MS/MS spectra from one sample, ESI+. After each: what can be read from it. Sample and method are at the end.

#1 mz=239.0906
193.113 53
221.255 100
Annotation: Ion formula probably C12H15O5+. A better scan would help confirm this. Some main peaks are unassigned, so the spectrum may be mixed. It comes off at 10.2 min.

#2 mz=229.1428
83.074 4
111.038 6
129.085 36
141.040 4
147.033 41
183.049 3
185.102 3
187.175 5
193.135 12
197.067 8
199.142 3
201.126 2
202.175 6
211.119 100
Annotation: Ion formula probably C12H21O4+. A better scan would help confirm this. Some main peaks are unassigned, so the spectrum may be mixed. It comes off at 10.2 min.

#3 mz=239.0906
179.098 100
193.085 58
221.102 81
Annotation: Ion formula probably C12H15O5+. A better scan would help confirm this. Some main peaks are unassigned, so the spectrum may be mixed. It comes off at 10.2 min.

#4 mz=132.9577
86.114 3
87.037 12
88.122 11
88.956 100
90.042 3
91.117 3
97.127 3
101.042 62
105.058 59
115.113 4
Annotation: Reads as inorganic or metal-containing ion. A better scan would help confirm this. It comes off at 10.2 min.

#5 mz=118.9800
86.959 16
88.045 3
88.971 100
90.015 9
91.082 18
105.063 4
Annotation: Reads as inorganic or metal-containing ion. A better scan would help confirm this. It comes off at 10.2 min.

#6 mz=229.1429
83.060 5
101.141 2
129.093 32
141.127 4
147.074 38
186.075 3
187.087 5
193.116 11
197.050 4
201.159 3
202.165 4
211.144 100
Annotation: Ion formula probably C12H21O4+. A better scan would help confirm this. Some main peaks are unassigned, so the spectrum may be mixed. It comes off at 10.2 min.

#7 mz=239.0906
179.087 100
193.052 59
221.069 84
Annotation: Ion formula probably C12H15O5+. A better scan would help confirm this. Some main peaks are unassigned, so the spectrum may be mixed. It comes off at 10.2 min.

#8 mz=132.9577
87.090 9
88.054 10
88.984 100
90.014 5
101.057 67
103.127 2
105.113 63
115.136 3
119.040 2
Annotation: Reads as inorganic or metal-containing ion. A better scan would help confirm this. It comes off at 10.2 min.

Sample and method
Acquired on: LTQ Orbitrap Velos (Thermo Scientific)
Run details: run type: pooled QC
Study: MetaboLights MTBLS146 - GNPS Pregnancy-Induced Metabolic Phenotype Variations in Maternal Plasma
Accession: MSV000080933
